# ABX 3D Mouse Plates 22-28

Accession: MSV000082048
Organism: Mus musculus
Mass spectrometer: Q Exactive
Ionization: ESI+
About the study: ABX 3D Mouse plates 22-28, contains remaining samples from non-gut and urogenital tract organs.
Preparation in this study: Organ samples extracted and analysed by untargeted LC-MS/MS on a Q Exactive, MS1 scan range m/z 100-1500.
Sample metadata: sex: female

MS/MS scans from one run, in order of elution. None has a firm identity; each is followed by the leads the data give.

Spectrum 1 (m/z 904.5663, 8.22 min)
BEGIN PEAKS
80.1054 : 0.056
81.0697 : 0.055 [C6H9+]
86.0964 : 1.000 [C5H12N+]
95.0860 : 0.068 [C7H11+]
146.9817 : 0.251
184.0728 : 0.676 [C5H15NO4P+]
225.2740 : 0.054
237.0154 : 0.055 [C7H10O7P+]
717.3173 : 0.066
END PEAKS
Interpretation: Likely the lipid PC 42:9;O3 (C50H82NO11P, [M+H]+). Confidence 0.81.

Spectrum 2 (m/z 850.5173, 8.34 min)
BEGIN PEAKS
86.0964 : 0.934 [C5H12N+]
91.0542 : 0.049 [C7H7+]
146.9814 : 0.209 [C2H5NaO4P+]
172.1302 : 0.044
184.0731 : 1.000
272.0779 : 0.053
408.0339 : 0.049
667.4509 : 0.256
END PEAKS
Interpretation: Best ion formula, uncertain: C44H78NNaO11P+. Confidence 0.69.

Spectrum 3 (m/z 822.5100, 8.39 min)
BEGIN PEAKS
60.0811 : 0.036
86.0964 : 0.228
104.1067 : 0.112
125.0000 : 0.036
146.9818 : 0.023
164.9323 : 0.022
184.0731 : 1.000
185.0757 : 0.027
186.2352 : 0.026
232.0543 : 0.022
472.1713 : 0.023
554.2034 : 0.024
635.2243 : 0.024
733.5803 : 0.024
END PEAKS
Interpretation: Small ions: 104.1067 C5H14NO+, 86.0964 C5H12N+.

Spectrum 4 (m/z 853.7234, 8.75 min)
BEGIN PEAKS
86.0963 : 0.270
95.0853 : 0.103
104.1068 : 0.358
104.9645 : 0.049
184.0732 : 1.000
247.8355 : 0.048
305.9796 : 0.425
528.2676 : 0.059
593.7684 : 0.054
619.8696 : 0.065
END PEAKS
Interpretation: Small ions: 104.1068 C5H14NO+, 95.0853 C7H11+, 86.0963 C5H12N+.

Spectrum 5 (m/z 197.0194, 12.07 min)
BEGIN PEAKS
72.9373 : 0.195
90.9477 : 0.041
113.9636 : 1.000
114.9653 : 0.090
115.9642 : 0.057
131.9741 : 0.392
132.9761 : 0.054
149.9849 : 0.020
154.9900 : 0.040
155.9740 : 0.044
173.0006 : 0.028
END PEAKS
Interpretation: Likely inorganic or metal-containing ion. Confidence 0.80.
